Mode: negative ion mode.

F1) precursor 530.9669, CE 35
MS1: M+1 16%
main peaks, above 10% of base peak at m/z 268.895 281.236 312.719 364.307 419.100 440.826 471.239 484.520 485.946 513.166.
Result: Neutral losses: CH3NO to 485.946. Eluted at 57.2 min.

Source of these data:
Acquired on: LTQ-FT (Thermo Fisher Scientific)
This injection: blank or medium control
Dataset: LC-MS analysis of parsley
